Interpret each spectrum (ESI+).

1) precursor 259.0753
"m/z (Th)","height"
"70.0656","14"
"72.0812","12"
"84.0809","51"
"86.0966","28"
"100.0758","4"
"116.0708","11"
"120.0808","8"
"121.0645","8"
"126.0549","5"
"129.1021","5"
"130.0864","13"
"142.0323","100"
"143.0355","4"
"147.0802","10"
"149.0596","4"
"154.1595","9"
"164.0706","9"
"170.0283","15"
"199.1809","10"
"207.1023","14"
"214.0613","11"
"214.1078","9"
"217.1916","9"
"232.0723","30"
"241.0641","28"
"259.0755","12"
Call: Ion formula probably C10H15N2O4S+. (p = 0.69). Eluted at 79 s.
Annotated peaks: m/z 70.0656 C4H8N+ | m/z 72.0812 C4H10N+ | m/z 84.0809 C5H10N+ | m/z 86.0966 C5H12N+ | m/z 100.0758 C5H10NO+ | m/z 116.0708 C5H10NO2+ | m/z 120.0808 C8H10N+ | m/z 121.0645 C8H9O+ | m/z 126.0549 C6H8NO2+ | m/z 129.1021 C6H13N2O+ | m/z 130.0864 C6H12NO2+ | m/z 142.0323 C6H8NOS+ | m/z 149.0596 C9H9O2+ | m/z 164.0706 C9H10NO2+ | m/z 241.0641 C10H13N2O3S+ | m/z 259.0755 precursor

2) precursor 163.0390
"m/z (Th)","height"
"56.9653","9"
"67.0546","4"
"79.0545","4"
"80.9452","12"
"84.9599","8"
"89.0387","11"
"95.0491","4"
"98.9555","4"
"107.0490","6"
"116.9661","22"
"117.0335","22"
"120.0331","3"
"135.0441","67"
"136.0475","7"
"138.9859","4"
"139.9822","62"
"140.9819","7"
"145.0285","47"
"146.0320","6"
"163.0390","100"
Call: [M+H-H2O]+ of C9H8O4; a weak lead is Caffeic acid, O=C(O)C=Cc1ccc(O)c(O)c1 or something close to it. (p = 0.51). Eluted at 81 s.
Candidates for C9H8O4 [M+H-H2O]+, with the chance of each: Caffeic acid, O=C(O)C=Cc1ccc(O)c(O)c1 22% | none of these 78%
Annotated peaks: m/z 79.0545 C6H7+ | m/z 89.0387 C7H5+ | m/z 107.0490 C7H7O+ | m/z 117.0335 C8H5O+ | m/z 135.0441 C8H7O2+ | m/z 145.0285 C9H5O2+ | m/z 163.0390 precursor

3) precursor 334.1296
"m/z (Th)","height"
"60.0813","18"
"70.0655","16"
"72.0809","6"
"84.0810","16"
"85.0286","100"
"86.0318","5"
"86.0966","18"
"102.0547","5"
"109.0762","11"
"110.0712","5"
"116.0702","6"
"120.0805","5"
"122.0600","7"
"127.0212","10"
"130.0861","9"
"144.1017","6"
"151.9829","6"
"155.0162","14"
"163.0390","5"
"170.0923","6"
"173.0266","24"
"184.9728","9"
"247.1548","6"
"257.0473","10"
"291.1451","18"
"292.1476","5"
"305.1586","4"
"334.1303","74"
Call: Ion formula probably C14H24NO6S+. (p = 0.70). Eluted at 83 s.
Annotated peaks: m/z 60.0813 C3H10N+ | m/z 70.0655 C4H8N+ | m/z 72.0809 C4H10N+ | m/z 84.0810 C5H10N+ | m/z 85.0286 C4H5O2+ | m/z 86.0966 C5H12N+ | m/z 102.0547 C4H8NO2+ | m/z 116.0702 C5H10NO2+ | m/z 120.0805 C8H10N+ | m/z 122.0600 C7H8NO+ | m/z 127.0212 C6H7OS+ | m/z 130.0861 C6H12NO2+ | m/z 144.1017 C7H14NO2+ | m/z 155.0162 C7H7O2S+ | m/z 163.0390 C9H7O3+ | m/z 173.0266 C7H9O3S+ | m/z 247.1548 C12H23O5+ | m/z 257.0473 C11H13O5S+ | m/z 334.1303 precursor

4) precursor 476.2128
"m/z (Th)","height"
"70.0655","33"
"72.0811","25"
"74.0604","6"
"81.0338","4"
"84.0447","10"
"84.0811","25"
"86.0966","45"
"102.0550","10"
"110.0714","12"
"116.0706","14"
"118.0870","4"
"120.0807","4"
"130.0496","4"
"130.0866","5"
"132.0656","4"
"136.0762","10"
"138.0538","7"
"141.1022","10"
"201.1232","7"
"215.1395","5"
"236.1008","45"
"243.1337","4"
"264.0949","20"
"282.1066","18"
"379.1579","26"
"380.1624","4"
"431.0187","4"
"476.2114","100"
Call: C20H31N5NaO7+; most likely C20H31N5O7 as [M+Na]+. No structure assigned. (p = 0.89). Eluted at 87 s.
Annotated peaks: m/z 70.0655 C4H8N+ | m/z 72.0811 C4H10N+ | m/z 74.0604 C3H8NO+ | m/z 81.0338 C5H5O+ | m/z 84.0447 C4H6NO+ | m/z 84.0811 C5H10N+ | m/z 86.0966 C5H12N+ | m/z 102.0550 C4H8NO2+ | m/z 110.0714 C5H8N3+ | m/z 116.0706 C5H10NO2+ | m/z 118.0870 C5H12NO2+ | m/z 120.0807 C8H10N+ | m/z 130.0496 C5H8NO3+ | m/z 130.0866 C6H12NO2+ | m/z 132.0656 C5H10NO3+ | m/z 136.0762 C8H10NO+ | m/z 138.0538 C5H6N4O+• | m/z 141.1022 C7H13N2O+ | m/z 201.1232 C9H17N2O3+ | m/z 236.1008 C9H15N3NaO3+ | m/z 243.1337 C11H19N2O4+ | m/z 379.1579 C15H24N4NaO6+ | m/z 476.2114 precursor

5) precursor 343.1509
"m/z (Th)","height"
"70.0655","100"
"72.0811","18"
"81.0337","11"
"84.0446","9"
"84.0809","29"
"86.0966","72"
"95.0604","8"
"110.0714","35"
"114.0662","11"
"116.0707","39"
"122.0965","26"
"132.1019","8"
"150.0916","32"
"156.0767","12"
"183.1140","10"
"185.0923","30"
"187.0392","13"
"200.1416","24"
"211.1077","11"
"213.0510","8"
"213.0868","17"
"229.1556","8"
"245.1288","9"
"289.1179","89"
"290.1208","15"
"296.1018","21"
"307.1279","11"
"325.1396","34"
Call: Candidate ion formulas, none certain: C16H19N6O3+ (89% of fragment height). Precursor loses H2O to 325.1396, 3 H2O to 289.1179, C5H8O4 to 211.1077. Low-mass fragments fit 150.0916 C9H12NO+, 122.0965 C8H12N+, 116.0707 C5H10NO2+, 95.0604 C5H7N2+, 86.0966 C5H12N+, 84.0809 C5H10N+, 84.0446 C4H6NO+, 72.0811 C4H10N+, 70.0655 C4H8N+. Eluted at 87 s.

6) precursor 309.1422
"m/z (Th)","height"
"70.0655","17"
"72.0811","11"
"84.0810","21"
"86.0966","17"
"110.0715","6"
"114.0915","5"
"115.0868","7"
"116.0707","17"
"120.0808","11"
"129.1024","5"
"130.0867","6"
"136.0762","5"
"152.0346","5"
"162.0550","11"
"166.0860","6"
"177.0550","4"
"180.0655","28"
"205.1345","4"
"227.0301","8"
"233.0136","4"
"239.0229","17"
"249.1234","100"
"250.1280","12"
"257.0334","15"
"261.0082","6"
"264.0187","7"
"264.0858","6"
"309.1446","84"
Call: Low-mass fragments fit 136.0762 C8H10NO+, 130.0867 C6H12NO2+, 120.0808 C8H10N+, 116.0707 C5H10NO2+, 115.0868 C5H11N2O+, 86.0966 C5H12N+, 84.0810 C5H10N+, 72.0811 C4H10N+, 70.0655 C4H8N+. Eluted at 90 s.

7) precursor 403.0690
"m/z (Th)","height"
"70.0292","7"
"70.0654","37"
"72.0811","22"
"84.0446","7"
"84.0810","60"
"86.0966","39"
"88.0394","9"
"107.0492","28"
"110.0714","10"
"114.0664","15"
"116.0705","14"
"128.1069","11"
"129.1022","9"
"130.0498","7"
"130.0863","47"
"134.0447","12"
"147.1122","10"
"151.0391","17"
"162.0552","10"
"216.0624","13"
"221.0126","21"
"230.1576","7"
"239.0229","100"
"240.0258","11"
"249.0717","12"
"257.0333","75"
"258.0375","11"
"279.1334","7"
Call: Low-mass fragments fit 147.1122 C6H15N2O2+, 130.0498 C5H8NO3+, 116.0705 C5H10NO2+, 88.0394 C3H6NO2+, 86.0966 C5H12N+, 84.0810 C5H10N+, 84.0446 C4H6NO+, 72.0811 C4H10N+, 70.0654 C4H8N+, 70.0292 C3H4NO+. Eluted at 91 s.

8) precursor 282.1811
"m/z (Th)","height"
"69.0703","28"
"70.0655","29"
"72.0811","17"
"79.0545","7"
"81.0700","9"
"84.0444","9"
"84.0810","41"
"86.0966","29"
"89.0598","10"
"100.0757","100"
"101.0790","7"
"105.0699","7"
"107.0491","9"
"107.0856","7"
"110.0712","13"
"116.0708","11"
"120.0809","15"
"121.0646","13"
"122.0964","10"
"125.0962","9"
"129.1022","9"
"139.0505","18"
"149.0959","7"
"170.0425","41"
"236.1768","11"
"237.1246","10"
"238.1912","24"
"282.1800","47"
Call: C14H24N3O3+; most likely C14H23N3O3 as [M+H]+. No structure assigned. (p = 0.72). Eluted at 102 s.
Candidates for C14H23N3O3 [M+H]+, with the chance of each: His-C8:0, CCCCCCCC(=O)NC(Cc1ncc[nH]1)C(=O)O 14% | none of these 86%
Annotated peaks: m/z 69.0703 C5H9+ | m/z 70.0655 C4H8N+ | m/z 72.0811 C4H10N+ | m/z 79.0545 C6H7+ | m/z 81.0700 C6H9+ | m/z 84.0444 C4H6NO+ | m/z 84.0810 C5H10N+ | m/z 86.0966 C5H12N+ | m/z 100.0757 C5H10NO+ | m/z 105.0699 C8H9+ | m/z 107.0491 C7H7O+ | m/z 107.0856 C8H11+ | m/z 110.0712 C5H8N3+ | m/z 116.0708 C5H10NO2+ | m/z 120.0809 C8H10N+ | m/z 121.0646 C8H9O+ | m/z 122.0964 C8H12N+ | m/z 125.0962 C8H13O+ | m/z 129.1022 C6H13N2O+ | m/z 139.0505 C6H7N2O2+ | m/z 149.0959 C10H13O+ | m/z 236.1768 C13H22N3O+ | m/z 237.1246 C12H17N2O3+ | m/z 238.1912 C13H24N3O+ | m/z 282.1800 precursor

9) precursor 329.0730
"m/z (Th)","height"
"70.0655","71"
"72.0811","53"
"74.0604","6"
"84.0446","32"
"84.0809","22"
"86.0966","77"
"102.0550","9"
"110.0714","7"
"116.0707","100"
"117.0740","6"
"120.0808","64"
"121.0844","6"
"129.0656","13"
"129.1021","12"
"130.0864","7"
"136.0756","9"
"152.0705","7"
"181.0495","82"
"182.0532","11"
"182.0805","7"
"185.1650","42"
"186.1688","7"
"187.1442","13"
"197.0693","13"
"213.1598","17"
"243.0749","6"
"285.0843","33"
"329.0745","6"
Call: Candidate ion formulas, none certain: C11H13N4O8+ (87% of fragment height). Precursor loses CO2 to 285.0843. Low-mass fragments fit 129.0656 C5H9N2O2+, 120.0808 C8H10N+, 116.0707 C5H10NO2+, 102.0550 C4H8NO2+, 86.0966 C5H12N+, 84.0809 C5H10N+, 84.0446 C4H6NO+, 74.0604 C3H8NO+, 72.0811 C4H10N+, 70.0655 C4H8N+. Eluted at 104 s.

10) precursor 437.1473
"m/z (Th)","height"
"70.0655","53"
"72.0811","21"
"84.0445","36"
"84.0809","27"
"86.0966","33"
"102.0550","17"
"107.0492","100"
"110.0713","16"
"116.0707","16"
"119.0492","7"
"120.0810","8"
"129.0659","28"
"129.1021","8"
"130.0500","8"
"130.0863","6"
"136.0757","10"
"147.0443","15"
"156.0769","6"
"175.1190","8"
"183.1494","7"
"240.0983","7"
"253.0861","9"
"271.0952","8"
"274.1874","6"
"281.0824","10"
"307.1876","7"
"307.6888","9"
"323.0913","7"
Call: Low-mass fragments fit 130.0500 C5H8NO3+, 120.0810 C8H10N+, 116.0707 C5H10NO2+, 102.0550 C4H8NO2+, 86.0966 C5H12N+, 84.0809 C5H10N+, 84.0445 C4H6NO+, 72.0811 C4H10N+, 70.0655 C4H8N+. Eluted at 108 s.

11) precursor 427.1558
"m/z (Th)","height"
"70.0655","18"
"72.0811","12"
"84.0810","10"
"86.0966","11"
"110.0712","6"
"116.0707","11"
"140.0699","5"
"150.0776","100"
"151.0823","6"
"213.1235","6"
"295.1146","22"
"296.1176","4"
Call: Tentatively CC(O)C(NC(=O)N(C)c1ncnc2c1ncn2C1OC(CO)C(O)C1O)C(=O)O (C16H22N6O8, [M+H]+). Class: Purine nucleosides. (p = 0.63). Eluted at 115 s.
Candidates for C16H22N6O8 [M+H]+, with the chance of each: CC(O)C(NC(=O)N(C)c1ncnc2c1ncn2C1OC(CO)C(O)C1O)C(=O)O 63% | CN(C(=O)NC1OCC(O)C1O)c1ncnc2c1ncn2C1OC(CO)C(O)C1O 4% | CC(O)C(NC(=O)N(C)c1ncnc2c1ncn2C1(CO)OCC(O)C1O)C(=O)O 3% | none of these 30%
Annotated peaks: m/z 70.0655 C4H8N+ | m/z 72.0811 C4H10N+ | m/z 84.0810 C5H10N+ | m/z 86.0966 C5H12N+ | m/z 110.0712 C5H8N3+ | m/z 116.0707 C5H10NO2+ | m/z 140.0699 C7H10NO2+ | m/z 150.0776 C6H8N5+ | m/z 213.1235 C10H17N2O3+ | m/z 295.1146 C11H15N6O4+

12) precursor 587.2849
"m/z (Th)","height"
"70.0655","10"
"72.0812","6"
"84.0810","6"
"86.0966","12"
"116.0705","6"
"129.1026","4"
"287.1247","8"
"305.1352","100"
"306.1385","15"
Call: Low-mass fragments fit 116.0705 C5H10NO2+, 86.0966 C5H12N+, 84.0810 C5H10N+, 72.0812 C4H10N+, 70.0655 C4H8N+. Eluted at 121 s.

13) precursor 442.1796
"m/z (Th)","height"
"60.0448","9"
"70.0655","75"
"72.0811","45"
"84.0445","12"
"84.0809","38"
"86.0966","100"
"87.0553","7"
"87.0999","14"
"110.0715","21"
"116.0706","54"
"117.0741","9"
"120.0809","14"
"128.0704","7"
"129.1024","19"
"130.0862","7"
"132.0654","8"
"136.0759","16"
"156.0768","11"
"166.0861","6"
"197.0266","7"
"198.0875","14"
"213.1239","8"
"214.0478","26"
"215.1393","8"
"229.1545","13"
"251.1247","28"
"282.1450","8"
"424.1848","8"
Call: Low-mass fragments fit 132.0654 C5H10NO3+, 120.0809 C8H10N+, 116.0706 C5H10NO2+, 87.0553 C3H7N2O+, 86.0966 C5H12N+, 84.0809 C5H10N+, 84.0445 C4H6NO+, 72.0811 C4H10N+, 70.0655 C4H8N+, 60.0448 C2H6NO+. Eluted at 123 s.

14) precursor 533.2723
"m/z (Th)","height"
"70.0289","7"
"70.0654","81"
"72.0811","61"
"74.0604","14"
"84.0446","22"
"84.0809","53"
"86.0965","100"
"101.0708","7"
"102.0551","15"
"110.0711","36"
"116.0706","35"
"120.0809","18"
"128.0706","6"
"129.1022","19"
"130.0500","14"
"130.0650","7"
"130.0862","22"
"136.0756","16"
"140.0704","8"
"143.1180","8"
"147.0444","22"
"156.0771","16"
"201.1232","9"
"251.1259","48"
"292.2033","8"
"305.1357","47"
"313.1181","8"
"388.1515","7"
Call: Ion formula probably C25H37N6O7+. Another ion of the same compound would help confirm this. (p = 0.52). Eluted at 123 s.
Annotated peaks: m/z 70.0289 C3H4NO+ | m/z 70.0654 C4H8N+ | m/z 72.0811 C4H10N+ | m/z 74.0604 C3H8NO+ | m/z 84.0446 C4H6NO+ | m/z 84.0809 C5H10N+ | m/z 86.0965 C5H12N+ | m/z 101.0708 C4H9N2O+ | m/z 102.0551 C4H8NO2+ | m/z 110.0711 C5H8N3+ | m/z 116.0706 C5H10NO2+ | m/z 120.0809 C8H10N+ | m/z 128.0706 C6H10NO2+ | m/z 129.1022 C6H13N2O+ | m/z 130.0500 C5H8NO3+ | m/z 130.0650 C9H8N+ | m/z 130.0862 C6H12NO2+ | m/z 136.0756 C8H10NO+ | m/z 140.0704 C7H10NO2+ | m/z 143.1180 C7H15N2O+ | m/z 147.0444 C9H7O2+ | m/z 156.0771 C6H10N3O2+ | m/z 201.1232 C9H17N2O3+ | m/z 251.1259 C10H15N6O2+ | m/z 313.1181 C17H17N2O4+ | m/z 388.1515 C19H22N3O6+

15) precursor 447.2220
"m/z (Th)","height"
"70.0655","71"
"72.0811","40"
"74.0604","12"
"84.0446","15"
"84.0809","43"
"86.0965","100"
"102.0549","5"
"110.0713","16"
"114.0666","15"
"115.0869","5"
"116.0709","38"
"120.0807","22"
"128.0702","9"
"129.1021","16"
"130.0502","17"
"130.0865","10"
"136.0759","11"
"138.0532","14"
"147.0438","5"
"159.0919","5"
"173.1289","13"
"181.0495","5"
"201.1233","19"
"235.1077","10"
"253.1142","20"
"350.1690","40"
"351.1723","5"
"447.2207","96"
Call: C20H32N4NaO6+; most likely C20H32N4O6 as [M+Na]+. No structure assigned. This scan alone may not settle the call. (p = 0.78). Eluted at 123 s.
Annotated peaks: m/z 70.0655 C4H8N+ | m/z 72.0811 C4H10N+ | m/z 74.0604 C3H8NO+ | m/z 84.0446 C4H6NO+ | m/z 84.0809 C5H10N+ | m/z 86.0965 C5H12N+ | m/z 102.0549 C4H8NO2+ | m/z 110.0713 C5H8N3+ | m/z 114.0666 C4H8N3O+ | m/z 115.0869 C5H11N2O+ | m/z 116.0709 C5H10NO2+ | m/z 120.0807 C8H10N+ | m/z 128.0702 C6H10NO2+ | m/z 129.1021 C6H13N2O+ | m/z 130.0502 C5H8NO3+ | m/z 130.0865 C6H12NO2+ | m/z 136.0759 C8H10NO+ | m/z 138.0532 C5H9NNaO2+ | m/z 147.0438 C9H7O2+ | m/z 159.0919 C10H11N2+ | m/z 173.1289 C8H17N2O2+ | m/z 201.1233 C9H17N2O3+ | m/z 235.1077 C12H15N2O3+ | m/z 447.2207 precursor

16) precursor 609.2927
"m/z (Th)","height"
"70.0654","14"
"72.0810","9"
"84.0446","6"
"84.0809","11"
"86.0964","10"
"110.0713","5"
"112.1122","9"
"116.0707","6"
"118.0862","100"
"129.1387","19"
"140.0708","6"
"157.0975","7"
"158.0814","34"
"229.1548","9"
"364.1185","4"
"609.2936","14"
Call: Low-mass fragments fit 129.1387 C7H17N2+, 118.0862 C5H12NO2+, 116.0707 C5H10NO2+, 112.1122 C7H14N+, 86.0964 C5H12N+, 84.0809 C5H10N+, 84.0446 C4H6NO+, 72.0810 C4H10N+, 70.0654 C4H8N+. Eluted at 125 s.

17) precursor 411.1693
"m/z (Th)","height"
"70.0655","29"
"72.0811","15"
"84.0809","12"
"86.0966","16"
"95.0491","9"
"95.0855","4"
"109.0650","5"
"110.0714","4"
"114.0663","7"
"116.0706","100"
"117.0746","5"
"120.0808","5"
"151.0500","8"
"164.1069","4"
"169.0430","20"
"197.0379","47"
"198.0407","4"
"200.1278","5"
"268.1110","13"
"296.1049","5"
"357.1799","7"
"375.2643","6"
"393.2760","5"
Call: Low-mass fragments fit 120.0808 C8H10N+, 116.0706 C5H10NO2+, 86.0966 C5H12N+, 84.0809 C5H10N+, 72.0811 C4H10N+, 70.0655 C4H8N+. Eluted at 133 s.

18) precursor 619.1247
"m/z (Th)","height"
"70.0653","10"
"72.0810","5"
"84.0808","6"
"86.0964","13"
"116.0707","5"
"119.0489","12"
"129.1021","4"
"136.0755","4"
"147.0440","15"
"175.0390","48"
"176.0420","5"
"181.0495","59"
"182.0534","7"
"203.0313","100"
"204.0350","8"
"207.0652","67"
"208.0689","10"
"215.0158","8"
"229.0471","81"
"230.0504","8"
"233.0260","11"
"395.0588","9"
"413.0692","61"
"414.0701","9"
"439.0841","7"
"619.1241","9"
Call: Low-mass fragments fit 86.0964 C5H12N+, 84.0808 C5H10N+, 72.0810 C4H10N+, 70.0653 C4H8N+. Eluted at 134 s.

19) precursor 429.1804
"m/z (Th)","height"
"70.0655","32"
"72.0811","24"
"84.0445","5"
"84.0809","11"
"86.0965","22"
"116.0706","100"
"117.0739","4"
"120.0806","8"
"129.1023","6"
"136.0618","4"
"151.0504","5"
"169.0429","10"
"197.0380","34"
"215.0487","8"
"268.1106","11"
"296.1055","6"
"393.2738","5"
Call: Ion formula probably C18H29N4O6S+. (p = 0.66). Eluted at 136 s.
Annotated peaks: m/z 70.0655 C4H8N+ | m/z 72.0811 C4H10N+ | m/z 84.0445 C4H6NO+ | m/z 84.0809 C5H10N+ | m/z 86.0965 C5H12N+ | m/z 116.0706 C5H10NO2+ | m/z 120.0806 C8H10N+ | m/z 129.1023 C6H13N2O+ | m/z 151.0504 C7H7N2O2+ | m/z 169.0429 C7H9N2OS+ | m/z 268.1106 C12H18N3O2S+ | m/z 296.1055 C13H18N3O3S+

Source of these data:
Sample origin: Mus musculus
Acquired on: Q Exactive
Preparation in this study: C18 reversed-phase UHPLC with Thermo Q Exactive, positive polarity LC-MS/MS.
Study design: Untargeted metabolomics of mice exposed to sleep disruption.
Treatment: sleep disruption (group not specified)
Strain: C57BL/6N
Method: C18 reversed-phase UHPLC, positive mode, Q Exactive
Data set: ONR MouseStudy
